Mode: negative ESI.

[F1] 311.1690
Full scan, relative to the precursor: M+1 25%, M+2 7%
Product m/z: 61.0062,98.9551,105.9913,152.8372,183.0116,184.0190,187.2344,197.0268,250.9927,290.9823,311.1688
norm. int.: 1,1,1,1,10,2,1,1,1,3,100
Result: Ion formula C17H27O3S-; adduct and structure open. It comes off at 15.9 min.

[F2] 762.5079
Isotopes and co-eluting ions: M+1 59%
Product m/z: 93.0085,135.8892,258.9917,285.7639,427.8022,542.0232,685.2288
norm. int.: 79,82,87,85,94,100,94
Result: Ion formula probably C43H73NO8P-. A better scan would help confirm this. Some main peaks are unassigned, so the spectrum may be mixed. It comes off at 15.9 min.

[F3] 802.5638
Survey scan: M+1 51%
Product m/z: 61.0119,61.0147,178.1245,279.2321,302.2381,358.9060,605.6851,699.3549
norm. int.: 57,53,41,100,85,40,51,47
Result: Ion formula C43H81NO10P-; adduct and structure open. A better scan would help confirm this. Some main peaks are unassigned, so the spectrum may be mixed. It comes off at 16.1 min.

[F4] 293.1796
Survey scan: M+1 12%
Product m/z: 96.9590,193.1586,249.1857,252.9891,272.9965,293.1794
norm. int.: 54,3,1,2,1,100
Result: Likely formula C14H30O4S ([M-H]-, ion C14H29O4S-). It comes off at 16.2 min.

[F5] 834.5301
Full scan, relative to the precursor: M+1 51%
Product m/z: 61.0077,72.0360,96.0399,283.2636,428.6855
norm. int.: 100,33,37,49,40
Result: Ion formula probably C46H77NO10P-. It comes off at 16.2 min.

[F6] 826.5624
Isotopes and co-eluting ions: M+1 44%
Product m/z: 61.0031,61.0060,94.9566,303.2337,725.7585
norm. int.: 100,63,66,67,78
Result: Ion formula probably C45H81NO10P-. Some main peaks are unassigned, so the spectrum may be mixed. It comes off at 16.2 min.

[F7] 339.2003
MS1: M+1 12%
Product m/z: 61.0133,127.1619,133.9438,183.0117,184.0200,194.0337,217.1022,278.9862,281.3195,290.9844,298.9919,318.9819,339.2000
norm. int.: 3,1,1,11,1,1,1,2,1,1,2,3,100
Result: Likely formula C19H32O3S ([M-H]-, ion C19H31O3S-). It comes off at 16.2 min.

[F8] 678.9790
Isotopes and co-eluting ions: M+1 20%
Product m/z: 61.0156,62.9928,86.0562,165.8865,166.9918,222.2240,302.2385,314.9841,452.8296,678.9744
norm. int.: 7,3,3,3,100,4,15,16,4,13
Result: Formula candidates: C17H16N2O25P- (score 0.15, explains 47%). It comes off at 16.2 min.

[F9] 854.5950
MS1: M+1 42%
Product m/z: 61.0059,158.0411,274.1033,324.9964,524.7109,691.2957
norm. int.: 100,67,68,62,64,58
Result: Ion formula probably C47H85NO10P-. A better scan would help confirm this. Some main peaks are unassigned, so the spectrum may be mixed. It comes off at 16.3 min.

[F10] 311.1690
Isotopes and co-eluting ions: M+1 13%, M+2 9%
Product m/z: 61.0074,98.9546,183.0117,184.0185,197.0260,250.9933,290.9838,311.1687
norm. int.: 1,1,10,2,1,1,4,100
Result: Ion formula C17H27O3S-; adduct and structure open. It comes off at 16.3 min.

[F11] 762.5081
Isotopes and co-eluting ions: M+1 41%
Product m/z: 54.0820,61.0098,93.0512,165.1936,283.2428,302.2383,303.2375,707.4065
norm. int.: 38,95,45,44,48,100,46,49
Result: A weak lead: PE 38:6, C43H74NO8P, [M-H]-. It comes off at 16.3 min.

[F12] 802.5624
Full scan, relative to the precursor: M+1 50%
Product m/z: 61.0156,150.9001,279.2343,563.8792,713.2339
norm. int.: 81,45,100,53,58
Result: Likely the lipid PC 34:2 (C42H80NO8P, [M+HCOO]-). It comes off at 16.4 min.

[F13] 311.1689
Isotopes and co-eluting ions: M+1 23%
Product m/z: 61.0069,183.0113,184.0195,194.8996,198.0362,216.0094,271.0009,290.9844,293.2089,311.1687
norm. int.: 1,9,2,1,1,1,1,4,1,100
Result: Ion formula C17H27O3S-; adduct and structure open. It comes off at 16.5 min.

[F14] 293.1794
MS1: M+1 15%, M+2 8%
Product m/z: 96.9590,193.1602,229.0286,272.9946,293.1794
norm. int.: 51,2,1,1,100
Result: Likely formula C14H30O4S ([M-H]-, ion C14H29O4S-). It comes off at 16.5 min.

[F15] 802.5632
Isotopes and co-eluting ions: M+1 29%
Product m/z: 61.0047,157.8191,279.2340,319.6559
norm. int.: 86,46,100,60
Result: Ion formula probably C43H81NO10P-. Some main peaks are unassigned, so the spectrum may be mixed. It comes off at 16.6 min.

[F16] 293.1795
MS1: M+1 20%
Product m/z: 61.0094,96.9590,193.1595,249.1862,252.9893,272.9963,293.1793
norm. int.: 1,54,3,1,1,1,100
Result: Likely formula C14H30O4S ([M-H]-, ion C14H29O4S-). It comes off at 16.7 min.

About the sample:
Organism: Mus musculus
Mass spectrometer: Thermo Q Exactive HF-X Orbitrap
Study design: Mice carrying the p53 K316P mutation, which shifts p53 toward the cytoplasm, show higher liver lipid levels. Liver lipidomics compared four wild type and four K316P mutant mice to probe the mechanism.
This injection: material: liver; genotype: wild type; extract: water/methanol/MTBE liquid-liquid partition; method: reversed phase C18 lipidomics, positive/negative switching; strain: C57BL/6J
Data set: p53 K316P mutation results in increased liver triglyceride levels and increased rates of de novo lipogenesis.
